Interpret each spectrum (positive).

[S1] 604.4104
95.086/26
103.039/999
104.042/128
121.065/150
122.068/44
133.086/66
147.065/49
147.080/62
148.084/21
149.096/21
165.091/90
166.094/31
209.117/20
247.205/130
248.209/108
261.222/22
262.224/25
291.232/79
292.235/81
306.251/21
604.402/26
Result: Small ions: 133.086 C6H13O3+, 121.065 C8H9O+, 103.039 C4H7O3+. Formula candidates: C37H54N3O4+, score 0.13. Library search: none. tR 16.3 min.

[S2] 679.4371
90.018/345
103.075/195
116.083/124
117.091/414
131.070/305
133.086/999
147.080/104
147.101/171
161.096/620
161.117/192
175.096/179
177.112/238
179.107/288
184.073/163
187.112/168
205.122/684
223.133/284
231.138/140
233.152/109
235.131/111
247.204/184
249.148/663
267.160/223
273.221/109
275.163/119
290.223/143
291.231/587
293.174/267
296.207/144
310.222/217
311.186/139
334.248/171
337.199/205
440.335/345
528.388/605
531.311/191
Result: Ion formula probably C33H63N2O12+. tR 16.6 min.
Peaks:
- 531.311 C22H47N2O12+
- 528.388 C29H54NO7+
- 440.335 C25H46NO5+
- 337.199 C19H29O5+
- 311.186 C17H27O5+
- 310.222 C14H32NO6+
- 296.207 C13H30NO6+
- 293.174 C17H25O4+
- 291.231 C19H31O2+
- 290.223 C19H30O2+•
- 275.163 C17H23O3+
- 273.221 C19H29O+
- 267.160 C15H23O4+
- 249.148 C15H21O3+
- 247.204 C17H27O+
- 235.131 C14H19O3+
- 231.138 C15H19O2+
- 223.133 C13H19O3+
- 205.122 C13H17O2+
- 187.112 C13H15O+
- 184.073 C9H12O4+•
- 179.107 C11H15O2+
- 177.112 C8H17O4+
- 175.096 C8H15O4+
- 161.117 C8H17O3+
- 161.096 C11H13O+
- 147.101 C7H15O3+
- 147.080 C10H11O+
- 133.086 C6H13O3+
- 131.070 C6H11O3+
- 117.091 C6H13O2+
- 103.075 C5H11O2+
- 90.018 C2H4NO3+

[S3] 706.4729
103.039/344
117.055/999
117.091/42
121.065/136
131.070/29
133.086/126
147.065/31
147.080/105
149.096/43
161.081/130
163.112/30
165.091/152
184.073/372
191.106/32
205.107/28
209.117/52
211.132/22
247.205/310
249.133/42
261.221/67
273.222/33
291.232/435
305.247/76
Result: Small ions: 121.065 C8H9O+, 117.055 C5H9O3+, 103.039 C4H7O3+. Formula: undetermined. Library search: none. tR 16.5 min.

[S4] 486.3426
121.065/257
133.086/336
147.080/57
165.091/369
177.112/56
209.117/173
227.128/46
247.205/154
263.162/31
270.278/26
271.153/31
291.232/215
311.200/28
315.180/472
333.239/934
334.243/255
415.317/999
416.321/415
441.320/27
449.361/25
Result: Likely formula C26H44O7 ([M+NH4]+, ion C26H48NO7+). tR 16.8 min.

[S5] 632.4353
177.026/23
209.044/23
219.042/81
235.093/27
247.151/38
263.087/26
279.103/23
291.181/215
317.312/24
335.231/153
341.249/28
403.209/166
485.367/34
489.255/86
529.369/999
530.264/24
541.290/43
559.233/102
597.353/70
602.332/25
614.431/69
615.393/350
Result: Ion formula probably C33H62NO10+. This scan alone may not settle the call. tR 16.1 min.

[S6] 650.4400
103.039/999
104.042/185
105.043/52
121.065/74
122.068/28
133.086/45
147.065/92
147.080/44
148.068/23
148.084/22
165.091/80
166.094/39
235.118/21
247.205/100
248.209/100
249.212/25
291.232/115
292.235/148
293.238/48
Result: Ion formula probably C40H60NO6+. This scan alone may not settle the call. tR 16.1 min.
Peaks:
- 291.232 C19H31O2+
- 247.205 C17H27O+
- 165.091 C10H13O2+
- 147.080 C10H11O+
- 147.065 C6H11O4+
- 121.065 C8H9O+
- 103.039 C4H7O3+

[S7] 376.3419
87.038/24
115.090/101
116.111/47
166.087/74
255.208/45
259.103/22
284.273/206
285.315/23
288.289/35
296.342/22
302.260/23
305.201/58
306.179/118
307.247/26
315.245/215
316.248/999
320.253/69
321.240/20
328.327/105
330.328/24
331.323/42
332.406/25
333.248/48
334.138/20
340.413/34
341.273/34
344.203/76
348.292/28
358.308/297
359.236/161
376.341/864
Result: Ion formula C21H46NO4+; adduct and structure open. This scan alone may not settle the call. tR 16.8 min.

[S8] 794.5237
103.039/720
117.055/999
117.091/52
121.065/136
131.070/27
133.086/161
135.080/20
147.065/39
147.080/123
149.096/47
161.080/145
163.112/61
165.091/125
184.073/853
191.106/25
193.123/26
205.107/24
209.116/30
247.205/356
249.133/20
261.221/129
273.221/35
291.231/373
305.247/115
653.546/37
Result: Small ions: 121.065 C8H9O+, 117.091 C6H13O2+, 117.055 C5H9O3+, 103.039 C4H7O3+. Formula: undetermined. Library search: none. tR 16.1 min.

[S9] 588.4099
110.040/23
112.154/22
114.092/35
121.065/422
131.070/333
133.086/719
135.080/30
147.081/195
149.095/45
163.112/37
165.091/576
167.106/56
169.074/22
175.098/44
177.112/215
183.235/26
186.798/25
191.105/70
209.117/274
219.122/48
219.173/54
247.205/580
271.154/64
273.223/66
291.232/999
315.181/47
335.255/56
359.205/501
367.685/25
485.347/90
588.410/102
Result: Likely formula C31H54O9 ([M+NH4]+, ion C31H58NO9+). tR 16.4 min.
Candidates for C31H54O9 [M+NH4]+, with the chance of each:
- CCCCCCCCCc1ccc(OCCOCCOCCOCCOCCOCCOCCC(=O)OC)cc1 48%
- CCCCCCCCCc1ccc(OCCOCCOCCOCCOCCOCCOCCCC(=O)O)cc1 15%
- other 37%
Peaks:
- 588.410 precursor
- 485.347 C27H49O7+
- 359.205 C18H31O7+
- 315.181 C16H27O6+
- 291.232 C19H31O2+
- 273.223 C19H29O+
- 271.154 C14H23O5+
- 247.205 C17H27O+
- 219.173 C15H23O+
- 219.122 C10H19O5+
- 209.117 C12H17O3+
- 191.105 C12H15O2+
- 167.106 C10H15O2+
- 165.091 C10H13O2+
- 149.095 C10H13O+
- 147.081 C10H11O+
- 131.070 C6H11O3+
- 121.065 C8H9O+

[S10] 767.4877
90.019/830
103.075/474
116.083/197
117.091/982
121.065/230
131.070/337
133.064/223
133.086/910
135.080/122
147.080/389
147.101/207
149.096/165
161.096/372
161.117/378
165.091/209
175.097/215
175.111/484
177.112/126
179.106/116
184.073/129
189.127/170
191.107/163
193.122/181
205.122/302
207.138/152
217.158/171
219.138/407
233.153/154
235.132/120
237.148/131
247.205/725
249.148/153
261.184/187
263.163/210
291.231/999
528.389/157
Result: Small ions: 147.101 C7H15O3+, 121.065 C8H9O+, 103.075 C5H11O2+. Formula: undetermined. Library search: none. tR 16.2 min.

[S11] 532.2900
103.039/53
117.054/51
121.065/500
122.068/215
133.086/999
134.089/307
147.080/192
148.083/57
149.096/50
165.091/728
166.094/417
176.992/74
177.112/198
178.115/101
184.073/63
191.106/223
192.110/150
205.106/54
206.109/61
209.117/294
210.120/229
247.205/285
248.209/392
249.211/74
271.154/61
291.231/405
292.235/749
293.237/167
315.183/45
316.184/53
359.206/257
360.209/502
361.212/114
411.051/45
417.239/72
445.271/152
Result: Small ions: 117.054 C5H9O3+, 103.039 C4H7O3+. Formula: undetermined. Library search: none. tR 16.3 min.

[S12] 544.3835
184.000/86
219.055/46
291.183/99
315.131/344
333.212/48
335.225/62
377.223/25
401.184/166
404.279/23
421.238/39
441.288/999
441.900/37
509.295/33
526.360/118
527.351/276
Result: Ion formula probably C29H54NO8+. This scan alone may not settle the call. tR 16.7 min.

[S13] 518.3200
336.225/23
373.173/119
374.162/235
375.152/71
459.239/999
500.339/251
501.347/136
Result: Ion formula probably C24H50NNaO7P+. tR 17.0 min.

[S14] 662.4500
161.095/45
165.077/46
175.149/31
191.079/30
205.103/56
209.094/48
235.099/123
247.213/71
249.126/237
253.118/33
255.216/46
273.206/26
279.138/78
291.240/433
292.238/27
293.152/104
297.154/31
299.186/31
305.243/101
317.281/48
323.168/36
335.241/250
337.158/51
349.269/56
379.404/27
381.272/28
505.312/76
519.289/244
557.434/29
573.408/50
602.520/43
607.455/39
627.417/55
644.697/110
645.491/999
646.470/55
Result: Ion formula C34H64NO11+; adduct and structure open. This scan alone may not settle the call. Some main peaks are unassigned, so the spectrum may be mixed. tR 16.8 min.

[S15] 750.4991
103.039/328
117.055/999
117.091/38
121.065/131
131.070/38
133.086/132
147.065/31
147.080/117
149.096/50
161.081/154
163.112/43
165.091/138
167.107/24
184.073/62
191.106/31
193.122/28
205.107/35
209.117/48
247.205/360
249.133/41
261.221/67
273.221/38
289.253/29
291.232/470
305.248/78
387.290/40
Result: Likely CCCCCCCCCc1ccc(OCCOCCOCCOCCOCCOCCOCCOCCOCCOCCOCC(=O)OC)cc1 (C38H68O13, [M+NH4]+). tR 16.3 min.
Candidates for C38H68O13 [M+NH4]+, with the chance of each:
- CCCCCCCCCc1ccc(OCCOCCOCCOCCOCCOCCOCCOCCOCCOCCOCC(=O)OC)cc1 72%
- CCCCCCCCCc1ccc(OCCOCCOCCOCCOCCOCCOCCOCCOCCOCCOCCC(=O)O)cc1 5%
- other 23%
Peaks:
- 387.290 C25H39O3+
- 305.248 C20H33O2+
- 291.232 C19H31O2+ (piece *CCOCCOc1ccc(CCCCCCCCC)cc1)
- 261.221 C18H29O+
- 249.133 C11H21O6+ (piece *CCOCCOCCOCCOCC(=O)OC)
- 247.205 C17H27O+ (piece *CCOc1ccc(CCCCCCCCC)cc1)
- 209.117 C12H17O3+
- 165.091 C10H13O2+
- 163.112 C11H15O+
- 161.081 C7H13O4+ (piece *CCOCCOCC(=O)OC)
- 149.096 C10H13O+
- 147.080 C10H11O+
- 133.086 C6H13O3+
- 121.065 C8H9O+
- 117.055 C5H9O3+ (piece *CCOCC(=O)OC)
- 103.039 C4H7O3+ (piece *COCC(=O)OC)

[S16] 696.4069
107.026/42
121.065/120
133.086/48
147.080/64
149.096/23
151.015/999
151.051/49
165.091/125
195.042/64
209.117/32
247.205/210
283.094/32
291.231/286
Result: Formula candidates: C33H63NO12P+, score 0.24. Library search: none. tR 16.7 min.

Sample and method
Species: Homo sapiens
Acquired on: LTQ Orbitrap Velos
Preparation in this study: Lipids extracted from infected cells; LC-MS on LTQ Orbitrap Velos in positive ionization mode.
Strain: 2B4
Dose: MOI 5
Time: 72 h post-infection
Treatment: mock infection
Method: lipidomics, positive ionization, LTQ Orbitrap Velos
Material: cells
Project: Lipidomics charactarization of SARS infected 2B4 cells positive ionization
Keywords: proteomics
